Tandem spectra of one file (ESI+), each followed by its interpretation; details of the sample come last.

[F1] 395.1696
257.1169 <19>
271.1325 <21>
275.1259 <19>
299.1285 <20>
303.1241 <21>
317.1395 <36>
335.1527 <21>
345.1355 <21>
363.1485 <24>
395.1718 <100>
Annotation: No confident formula. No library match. Retention 6.1 min.

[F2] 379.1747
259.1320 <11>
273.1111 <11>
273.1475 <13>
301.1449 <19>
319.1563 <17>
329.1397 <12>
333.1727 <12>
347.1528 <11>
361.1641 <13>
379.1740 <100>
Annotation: Likely formula C20H26O7 ([M+H]+, ion C20H27O7+). Confidence 0.91. Retention 6.1 min.
Peaks:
259.1320 C16H19O3+
273.1111 C16H17O4+
273.1475 C17H21O3+
361.1641 C20H25O6+
379.1740 C20H27O7+ precursor

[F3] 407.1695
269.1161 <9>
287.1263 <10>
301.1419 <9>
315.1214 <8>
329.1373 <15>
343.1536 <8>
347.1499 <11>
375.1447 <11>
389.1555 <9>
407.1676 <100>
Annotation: Likely formula C21H26O8 ([M+H]+, ion C21H27O8+). Confidence 0.84. Retention 6.2 min.
Peaks:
269.1161 C17H17O3+
287.1263 C17H19O4+
301.1419 C18H21O4+
315.1214 C18H19O5+
329.1373 C19H21O5+
343.1536 C20H23O5+
407.1676 C21H27O8+ precursor

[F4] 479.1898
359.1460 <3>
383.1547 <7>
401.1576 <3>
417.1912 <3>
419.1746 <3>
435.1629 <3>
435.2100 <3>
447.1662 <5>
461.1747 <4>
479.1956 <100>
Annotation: No confident formula. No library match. Retention 6.2 min.

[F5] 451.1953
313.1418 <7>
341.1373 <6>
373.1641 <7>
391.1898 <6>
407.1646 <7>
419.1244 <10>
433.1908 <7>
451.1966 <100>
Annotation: Ion formula C23H31O9+; adduct and structure open. A better scan would help confirm this. Retention 6.3 min.

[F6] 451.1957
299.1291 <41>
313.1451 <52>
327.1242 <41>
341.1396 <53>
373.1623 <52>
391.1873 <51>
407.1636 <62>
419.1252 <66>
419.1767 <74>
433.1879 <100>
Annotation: Ion formula C23H31O9+; adduct and structure open. A better scan would help confirm this. Retention 6.3 min.

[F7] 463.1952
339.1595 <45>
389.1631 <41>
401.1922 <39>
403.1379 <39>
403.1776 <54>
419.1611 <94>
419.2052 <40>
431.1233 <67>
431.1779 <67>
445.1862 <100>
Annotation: Likely formula C24H30O9 ([M+H]+, ion C24H31O9+). Retention 6.3 min.

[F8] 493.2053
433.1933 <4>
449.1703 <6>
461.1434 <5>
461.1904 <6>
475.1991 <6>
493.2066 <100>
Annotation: Ion formula C25H33O10+; adduct and structure open. A better scan would help confirm this. Retention 6.3 min.

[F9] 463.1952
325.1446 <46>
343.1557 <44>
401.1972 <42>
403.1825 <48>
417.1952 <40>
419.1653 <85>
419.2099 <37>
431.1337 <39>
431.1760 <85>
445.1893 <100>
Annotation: Ion formula C24H31O9+; adduct and structure open. A better scan would help confirm this. Retention 6.3 min.

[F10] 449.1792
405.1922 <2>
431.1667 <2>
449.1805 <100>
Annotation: Ion formula C23H29O9+; adduct and structure open. A better scan would help confirm this. Retention 6.3 min.

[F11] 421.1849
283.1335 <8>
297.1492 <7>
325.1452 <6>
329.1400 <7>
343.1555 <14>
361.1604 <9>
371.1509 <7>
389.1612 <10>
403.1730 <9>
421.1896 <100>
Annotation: Precursor loses H2O to 403.1730. No confident formula. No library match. Retention 6.5 min.

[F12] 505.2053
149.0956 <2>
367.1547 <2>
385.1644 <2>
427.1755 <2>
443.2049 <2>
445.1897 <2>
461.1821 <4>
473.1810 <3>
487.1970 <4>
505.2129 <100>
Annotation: Low-mass fragments fit 149.0956 C10H13O+. Formula candidates: C27H29N4O6+, score 0.14. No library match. Retention 6.5 min.

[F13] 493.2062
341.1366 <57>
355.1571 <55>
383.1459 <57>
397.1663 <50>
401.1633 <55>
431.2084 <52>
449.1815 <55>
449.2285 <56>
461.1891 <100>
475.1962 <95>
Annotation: Ion formula probably C25H33O10+. A better scan would help confirm this. Retention 6.6 min.

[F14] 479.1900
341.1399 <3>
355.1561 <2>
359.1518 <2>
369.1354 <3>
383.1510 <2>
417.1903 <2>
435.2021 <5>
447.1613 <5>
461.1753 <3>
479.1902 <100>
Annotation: Ion formula probably C24H31O10+. A better scan would help confirm this. Retention 6.7 min.

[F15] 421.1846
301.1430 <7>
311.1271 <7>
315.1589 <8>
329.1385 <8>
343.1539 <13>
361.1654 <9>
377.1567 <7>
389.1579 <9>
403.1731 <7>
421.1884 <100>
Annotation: Precursor loses H2O to 403.1731, CH4O to 389.1579. No confident formula. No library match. Retention 6.7 min.

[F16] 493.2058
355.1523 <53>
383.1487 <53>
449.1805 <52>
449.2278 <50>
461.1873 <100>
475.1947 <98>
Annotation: Ion formula probably C25H33O10+. A better scan would help confirm this. Confidence 0.83. Retention 6.7 min.
Peaks:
355.1523 C21H23O5+
383.1487 C22H23O6+
449.1805 C23H29O9+
475.1947 C25H31O9+

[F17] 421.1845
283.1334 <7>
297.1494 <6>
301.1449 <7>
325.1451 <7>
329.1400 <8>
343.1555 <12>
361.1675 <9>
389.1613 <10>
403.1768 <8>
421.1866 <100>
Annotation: No confident formula. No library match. Retention 6.9 min.

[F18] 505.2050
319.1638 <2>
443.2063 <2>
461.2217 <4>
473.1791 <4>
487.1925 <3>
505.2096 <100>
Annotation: Ion formula probably C26H33O10+. A better scan would help confirm this. Confidence 0.82. Retention 6.9 min.
Peaks:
443.2063 C25H31O7+
473.1791 C25H29O9+
487.1925 C26H31O9+
505.2096 C26H33O10+ precursor

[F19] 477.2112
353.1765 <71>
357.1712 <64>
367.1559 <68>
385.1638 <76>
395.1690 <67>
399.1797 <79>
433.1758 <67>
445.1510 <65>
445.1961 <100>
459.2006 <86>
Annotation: Ion formula C25H33O9+; adduct and structure open. A better scan would help confirm this. Retention 7.0 min.

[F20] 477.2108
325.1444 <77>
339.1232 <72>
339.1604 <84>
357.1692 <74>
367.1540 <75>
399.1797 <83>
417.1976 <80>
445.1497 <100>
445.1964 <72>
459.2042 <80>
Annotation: Ion formula C25H33O9+; adduct and structure open. A better scan would help confirm this. Retention 7.0 min.

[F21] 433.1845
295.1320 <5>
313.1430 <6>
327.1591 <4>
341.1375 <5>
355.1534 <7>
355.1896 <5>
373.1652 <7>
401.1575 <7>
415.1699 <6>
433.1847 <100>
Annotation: Likely formula C23H28O8 ([M+H]+, ion C23H29O8+). Confidence 0.73. Retention 7.0 min.
Peaks:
295.1320 C19H19O3+
313.1430 C19H21O4+
341.1375 C20H21O5+
355.1534 C21H23O5+
355.1896 C22H27O4+
401.1575 C22H25O7+
433.1847 C23H29O8+ precursor

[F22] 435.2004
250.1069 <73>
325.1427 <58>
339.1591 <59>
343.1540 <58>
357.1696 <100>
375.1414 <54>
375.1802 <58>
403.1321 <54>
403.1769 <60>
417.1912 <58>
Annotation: No confident formula. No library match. Retention 7.1 min.

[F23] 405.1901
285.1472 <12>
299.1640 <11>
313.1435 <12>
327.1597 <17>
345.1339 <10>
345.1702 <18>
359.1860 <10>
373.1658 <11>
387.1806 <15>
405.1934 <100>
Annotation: Formula candidates: C23H25N4O3+, score 0.14. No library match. Retention 7.1 min.

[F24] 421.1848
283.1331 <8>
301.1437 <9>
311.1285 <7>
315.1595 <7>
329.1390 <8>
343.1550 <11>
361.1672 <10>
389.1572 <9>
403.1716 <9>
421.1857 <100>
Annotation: Ion formula C22H29O8+; adduct and structure open. A better scan would help confirm this. Retention 7.1 min.

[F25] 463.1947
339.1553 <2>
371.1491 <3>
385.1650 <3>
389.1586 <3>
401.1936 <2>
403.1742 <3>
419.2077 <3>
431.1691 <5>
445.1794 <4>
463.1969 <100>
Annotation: [M+H]+ of C24H30O9; a weak lead is COC(=O)C1CC(OC(C)=O)C(=O)C2C1(C)CCC1C(=O)OC(C(O)c3ccco3)CC12C or something close to it. Confidence 0.50. Retention 7.1 min.
Structure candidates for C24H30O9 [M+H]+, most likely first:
COC(=O)C1CC(OC(C)=O)C(=O)C2C1(C)CCC1C(=O)OC(C(O)c3ccco3)CC12C, p=34%
COC(=O)C1CC(OC(C)=O)C(=O)C2C1(C)CCC1C(=O)OC(c3ccoc3CO)CC12C, p=5%
something else, p=61%
Peaks:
389.1586 C21H25O7+
401.1936 C23H29O6+
403.1742 C22H27O7+
431.1691 C23H27O8+
463.1969 C24H31O9+ precursor

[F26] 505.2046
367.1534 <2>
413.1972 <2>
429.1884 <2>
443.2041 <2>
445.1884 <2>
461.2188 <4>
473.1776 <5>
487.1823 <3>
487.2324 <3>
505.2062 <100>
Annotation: Ion formula probably C26H33O10+. A better scan would help confirm this. Retention 7.2 min.

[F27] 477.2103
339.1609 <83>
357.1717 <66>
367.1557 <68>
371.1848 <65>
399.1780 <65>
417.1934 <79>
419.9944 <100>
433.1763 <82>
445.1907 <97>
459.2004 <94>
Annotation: Ion formula C25H33O9+; adduct and structure open. A better scan would help confirm this. Retention 7.2 min.

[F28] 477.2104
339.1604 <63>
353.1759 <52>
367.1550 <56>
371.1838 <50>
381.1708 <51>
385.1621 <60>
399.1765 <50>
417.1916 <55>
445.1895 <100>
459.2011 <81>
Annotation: Ion formula C25H33O9+; adduct and structure open. A better scan would help confirm this. Retention 7.3 min.

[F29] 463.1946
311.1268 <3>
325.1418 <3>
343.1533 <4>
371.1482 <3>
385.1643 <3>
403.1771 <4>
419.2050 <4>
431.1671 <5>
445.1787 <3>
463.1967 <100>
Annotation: [M+H]+ of C24H30O9; best candidate, uncertain: COC(=O)C1CC(OC(C)=O)C(=O)C2C1(C)CCC1C(=O)OC(C(O)c3ccco3)CC12C. Confidence 0.70. Retention 7.3 min.
Structure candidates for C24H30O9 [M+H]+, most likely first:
COC(=O)C1CC(OC(C)=O)C(=O)C2C1(C)CCC1C(=O)OC(C(O)c3ccco3)CC12C, p=70%
something else, p=30%
Peaks:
311.1268 C19H19O4+
325.1418 C20H21O4+
343.1533 C20H23O5+
371.1482 C21H23O6+
385.1643 C22H25O6+
419.2050 C23H31O7+
431.1671 C23H27O8+
463.1967 C24H31O9+ precursor

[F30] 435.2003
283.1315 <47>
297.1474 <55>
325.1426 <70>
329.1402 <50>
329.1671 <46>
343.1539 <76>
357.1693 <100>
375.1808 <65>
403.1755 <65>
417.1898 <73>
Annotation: Precursor loses H2O to 417.1898. Formula candidates: C24H27N4O4+, score 0.14. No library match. Retention 7.4 min.

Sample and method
Source given for the study: environmental samples
Acquired on: Q Exactive
This injection: material: deep seawater dissolved organic matter; setting: Station M, Pacific, deep water (>500 m)
Dataset: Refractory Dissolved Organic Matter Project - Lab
